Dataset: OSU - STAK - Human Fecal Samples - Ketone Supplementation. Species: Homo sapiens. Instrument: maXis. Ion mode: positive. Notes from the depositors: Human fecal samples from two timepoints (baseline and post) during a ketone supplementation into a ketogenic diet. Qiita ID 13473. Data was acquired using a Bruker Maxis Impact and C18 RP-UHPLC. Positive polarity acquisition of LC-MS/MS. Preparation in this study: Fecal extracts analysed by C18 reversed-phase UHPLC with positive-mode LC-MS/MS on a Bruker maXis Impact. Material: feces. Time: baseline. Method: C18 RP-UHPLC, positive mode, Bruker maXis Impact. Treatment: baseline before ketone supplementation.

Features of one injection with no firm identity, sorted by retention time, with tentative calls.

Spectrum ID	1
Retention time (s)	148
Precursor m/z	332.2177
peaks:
86.098 10 | 101.072 10 = C4H9N2O+ | 105.034 24 = C7H5O+
120.080 7 = C8H10N+ | 121.085 5 | 136.076 4 = C8H10NO+ (C7H20N2O4 lost)
142.122 4 = C8H16NO+ (C7H14N2O4 lost) | 149.060 100 = C9H9O2+ (C6H21N3O3 lost) | 150.063 11
169.132 4 | 173.127 20 | 187.144 28 = C9H19N2O2+ (C6H11NO3 lost)
$$$$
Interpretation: Ion formula probably C15H30N3O5+. The call may need more than this one scan.
Possible structures for C15H29N3O5 [M+H]+ (probability): Ser-Leu-Leu, CC(C)CC(NC(=O)C(CC(C)C)NC(=O)C(N)CO)C(=O)O (0.08); Ser-Ile-Leu, CCC(C)C(NC(=O)C(N)CO)C(=O)NC(CC(C)C)C(=O)O (0.03); other (0.89)

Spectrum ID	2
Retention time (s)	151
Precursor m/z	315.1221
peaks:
84.083 11 | 86.098 17 | 102.091 11
105.034 27 = C7H5O+ | 110.070 6 | 120.083 6
123.080 5 = C8H11O+ (C10H8O4 lost) | 128.107 6 | 130.067 5
149.059 100 = C9H9O2+ (C9H10O3 lost) | 150.065 10 | 159.113 14
173.129 10 | 195.091 16
$$$$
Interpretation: Likely Diethylene glycol dibenzoate, O=C(OCCOCCOC(=O)c1ccccc1)c1ccccc1 or a close isomer (C18H18O5, [M+H]+).
Possible structures for C18H18O5 [M+H]+ (probability): Diethylene glycol dibenzoate, O=C(OCCOCCOC(=O)c1ccccc1)c1ccccc1 (0.49); other (0.51)

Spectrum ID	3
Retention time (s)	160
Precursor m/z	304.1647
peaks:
84.082 8 | 86.098 15 | 115.056 12
120.078 10 | 130.065 21 = C9H8N+ (C7H14N2O3 lost) | 132.081 46 = C9H10N+ (C7H12N2O3 lost)
133.082 10 | 142.065 13 = C10H8N+ (C6H14N2O3 lost) | 144.080 35 = C10H10N+ (C6H12N2O3 lost)
146.059 8 = C9H8NO+ (C7H14N2O2 lost) | 159.091 100 = C10H11N2+ (C6H11NO3 lost) | 160.090 12
170.059 44 = C11H8NO+ (C5H14N2O2 lost) | 188.072 28
$$$$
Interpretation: Tentatively tryptophylvaline, CC(C)C(NC(=O)C(N)Cc1c[nH]c2ccccc12)C(=O)O or a related isomer (C16H21N3O3, [M+H]+). Likely class: Carboxylic acids and derivatives.
Possible structures for C16H21N3O3 [M+H]+ (probability): tryptophylvaline, CC(C)C(NC(=O)C(N)Cc1c[nH]c2ccccc12)C(=O)O (0.70); other (0.30)

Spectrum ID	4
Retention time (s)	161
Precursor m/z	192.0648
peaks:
83.063 6 | 110.072 18 | 118.066 5 = C8H8N+ (C2H2O3 lost)
123.043 9 = C7H7O2+ (C3H3NO lost) | 128.049 66 = C9H6N+ (CH2O2 + H2O lost) | 129.053 8
132.045 20 = C8H6NO+ (piece *C1C(O)=Nc2ccccc21) | 138.066 63 | 146.060 100 = C9H8NO+ (CH2O2 lost)
147.063 11
$$$$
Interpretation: [M+H]+ of C10H9NO3, probably (2-oxo-2,3-dihydro-1H-indol-3-yl)acetic acid, O=C(O)CC1C(O)=Nc2ccccc21. Likely class: Indoles and derivatives.
Possible structures for C10H9NO3 [M+H]+ (probability): (2-oxo-2,3-dihydro-1H-indol-3-yl)acetic acid, O=C(O)CC1C(O)=Nc2ccccc21 (0.74); 3-hydroxy-3,4-dihydro-1H-1-benzazepine-2,5-dione, O=C1CC(O)C(=O)Nc2ccccc21 (0.05); other (0.21)

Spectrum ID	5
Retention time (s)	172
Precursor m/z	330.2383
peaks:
84.083 6 | 86.097 11 = C5H12N+ | 105.034 30 = C7H5O+
110.072 6 = C5H8N3+ | 120.084 6 | 129.104 5
136.075 6 = C8H10NO+ (C8H22N2O3 lost) | 149.059 100 = C9H9O2+ (C7H23N3O2 lost) | 150.062 8
171.148 6 = C9H19N2O+ (C7H13NO3 lost) | 201.127 4 = C14H17O+ (C2H15N3O3 lost)
$$$$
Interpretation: Likely formula C16H31N3O4 ([M+H]+, ion C16H32N3O4+). A better scan would help confirm this.
Possible structures for C16H31N3O4 [M+H]+ (probability): Val-Val-Ile, CCC(C)C(NC(=O)C(NC(=O)C(N)C(C)C)C(C)C)C(=O)O (0.06); Val-Val-Leu, CC(C)CC(NC(=O)C(NC(=O)C(N)C(C)C)C(C)C)C(=O)O (0.04); other (0.90)

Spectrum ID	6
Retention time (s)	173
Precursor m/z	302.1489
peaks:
70.069 4 | 114.055 7 = C5H8NO2+ (C11H12N2O lost) | 116.070 4 = C5H10NO2+ (C11H10N2O lost)
130.065 15 = C9H8N+ (C7H12N2O3 lost) | 132.081 33 = C9H10N+ (C7H10N2O3 lost) | 133.084 5
142.065 9 = C10H8N+ (C6H12N2O3 lost) | 144.080 7 | 159.091 100 = C10H11N2+ (C6H9NO3 lost)
160.095 11 | 170.059 14 = C11H8NO+ (C5H12N2O2 lost) | 285.123 9 = C16H17N2O3+ (NH3 lost)
$$$$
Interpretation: Likely trp-pro, NC(Cc1c[nH]c2ccccc12)C(=O)N1CCCC1C(=O)O or a close isomer (C16H19N3O3, [M+H]+). Likely class: Carboxylic acids and derivatives.
Possible structures for C16H19N3O3 [M+H]+ (probability): trp-pro, NC(Cc1c[nH]c2ccccc12)C(=O)N1CCCC1C(=O)O (0.84); other (0.16)

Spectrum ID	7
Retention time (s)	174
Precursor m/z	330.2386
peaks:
72.083 31 | 73.087 4 | 84.082 6
86.098 21 | 105.034 27 = C7H5O+ | 128.108 9 = C7H14NO+
129.100 5 | 132.104 4 | 149.059 100 = C9H9O2+ (C7H23N3O2 lost)
171.149 23 = C9H19N2O+ (C7H13NO3 lost) | 173.128 38 = C8H17N2O2+ (C8H15NO2 lost) | 231.172 10
$$$$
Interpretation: Likely formula C16H31N3O4 ([M+H]+, ion C16H32N3O4+). A better scan would help confirm this.
Possible structures for C16H31N3O4 [M+H]+ (probability): Leu-Val-Val, CC(C)CC(N)C(=O)NC(C(=O)NC(C(=O)O)C(C)C)C(C)C (0.06); Ile-Val-Val, CCC(C)C(N)C(=O)NC(C(=O)NC(C(=O)O)C(C)C)C(C)C (0.04); Val-Leu-Val, CC(C)CC(NC(=O)C(N)C(C)C)C(=O)NC(C(=O)O)C(C)C (0.04); other (0.86)

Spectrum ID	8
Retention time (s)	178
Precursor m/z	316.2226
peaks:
84.083 9 | 86.099 47 | 105.035 53
106.037 6 | 120.081 22 = C8H10N+ (C7H20N2O4 lost) | 123.044 9 = C7H7O2+ (C8H23N3O2 lost)
137.058 8 | 149.059 100 = C9H9O2+ (C6H21N3O2 lost) | 150.063 12
156.081 10 = C11H10N+ (C4H20N2O4 lost) | 157.133 35 = C8H17N2O+ (C7H13NO3 lost) | 175.117 5
180.105 6 | 241.126 6
$$$$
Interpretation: Ion formula probably C15H30N3O4+. The call may need more than this one scan.
Possible structures for C15H29N3O4 [M+H]+ (probability): Ala-Leu-Leu, CC(C)CC(NC(=O)C(CC(C)C)NC(=O)C(C)N)C(=O)O (0.08); Ala-Leu-Ile, CCC(C)C(NC(=O)C(CC(C)C)NC(=O)C(C)N)C(=O)O (0.03); Ala-Ile-Ile, CCC(C)C(NC(=O)C(NC(=O)C(C)N)C(C)CC)C(=O)O (0.03); other (0.86)

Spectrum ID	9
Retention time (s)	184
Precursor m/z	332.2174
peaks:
84.082 6 | 86.098 7 | 105.035 26
120.080 6 = C8H10N+ | 129.101 6 = C6H13N2O+ | 149.059 100 = C9H9O2+ (C6H21N3O3 lost)
150.063 9 | 173.127 17 = C8H17N2O2+ (C7H13NO3 lost)
$$$$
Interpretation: Likely formula C15H29N3O5 ([M+H]+, ion C15H30N3O5+). A better scan would help confirm this.
Possible structures for C15H29N3O5 [M+H]+ (probability): Ser-Leu-Leu, CC(C)CC(NC(=O)C(CC(C)C)NC(=O)C(N)CO)C(=O)O (0.14); Ser-Ile-Leu, CCC(C)C(NC(=O)C(N)CO)C(=O)NC(CC(C)C)C(=O)O (0.04); Ser-Leu-Ile, CCC(C)C(NC(=O)C(CC(C)C)NC(=O)C(N)CO)C(=O)O (0.04); Ser-Ile-Ile, CCC(C)C(NC(=O)C(NC(=O)C(N)CO)C(C)CC)C(=O)O (0.03); other (0.75)

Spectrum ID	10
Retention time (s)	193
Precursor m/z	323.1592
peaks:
124.076 26 = C7H10NO+ (C9H13NO4 lost) | 136.076 33 = C8H10NO+ (C8H13NO4 lost) | 137.079 4
164.070 100 = C9H10NO2+ (C7H13NO3 lost) | 165.073 10 | 182.080 18 = C9H12NO3+ (C7H11NO2 lost)
$$$$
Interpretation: Ion formula probably C16H23N2O5+.

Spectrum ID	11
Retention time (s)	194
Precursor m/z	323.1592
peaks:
96.082 4 | 124.075 35 = C7H10NO+ (C9H13NO4 lost) | 136.075 39 = C8H10NO+ (C8H13NO4 lost)
137.079 5 | 164.070 100 = C9H10NO2+ (C7H13NO3 lost) | 165.073 15
182.080 16
$$$$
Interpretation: Ion formula probably C16H23N2O5+.

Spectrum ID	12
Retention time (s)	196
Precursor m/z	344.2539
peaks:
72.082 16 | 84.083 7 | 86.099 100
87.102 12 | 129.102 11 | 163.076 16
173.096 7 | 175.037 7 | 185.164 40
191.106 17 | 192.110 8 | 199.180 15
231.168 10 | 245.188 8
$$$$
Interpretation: Likely formula C17H33N3O4 ([M+H]+, ion C17H34N3O4+). Some main peaks are unassigned, so the spectrum may be mixed.

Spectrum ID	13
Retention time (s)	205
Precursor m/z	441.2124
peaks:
70.068 14 | 86.098 56 | 120.081 12 = C8H10N+
136.074 11 | 157.108 24 = C6H13N4O+ | 166.088 11
180.101 11 = C10H14NO2+ | 183.148 11 | 195.087 11 = C8H11N4O2+
199.179 14 | 215.138 100 = C10H19N2O3+ | 225.090 33 = C15H13O2+
229.152 21 | 441.214 52 = precursor
$$$$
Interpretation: Ion formula probably C23H29N4O5+.
Possible structures for C23H28N4O5 [M+H]+ (probability): COc1ccc(N=NC(=O)NC(CC(C)C)C(=O)NC(Cc2ccccc2)C(=O)O)cc1 (0.15); other (0.85)

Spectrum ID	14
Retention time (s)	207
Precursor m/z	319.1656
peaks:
138.090 17 | 146.059 16 | 164.070 12 = C9H10NO2+ (C8H13NO2 lost)
180.102 24 = C10H14NO2+ (C7H9NO2 lost) | 188.070 35 = C11H10NO2+ (C6H13NO2 lost) | 227.116 13 = C11H17NO4+•
228.129 13 | 231.112 23 = C13H15N2O2+ (C4H8O2 lost) | 246.136 100 = C14H18N2O2+•
247.142 46 | 257.165 79 = C16H21N2O+ (CH2O3 lost) | 283.143 24 = C17H19N2O2+ (2 H2O lost)
301.155 46 = C17H21N2O3+ (H2O lost) | 319.164 17 = precursor
$$$$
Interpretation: Ion formula probably C17H23N2O4+.

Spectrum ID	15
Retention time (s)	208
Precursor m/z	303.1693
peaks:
105.070 5 = C8H9+ (C9H14N2O3 lost) | 109.102 6 | 120.081 11 = C8H10N+ (C9H13NO3 lost)
121.088 9 | 123.080 5 = C8H11O+ (C9H12N2O2 lost) | 124.075 13 = C7H10NO+ (C10H13NO2 lost)
134.098 5 | 138.093 10 | 147.043 6 = C9H7O2+ (C8H16N2O lost)
155.058 5 | 164.071 9 = C9H10NO2+ (C8H13NO lost) | 180.102 100 = C10H14NO2+ (C7H9NO lost)
181.103 8 | 189.052 5
$$$$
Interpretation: Ion formula probably C17H23N2O3+.
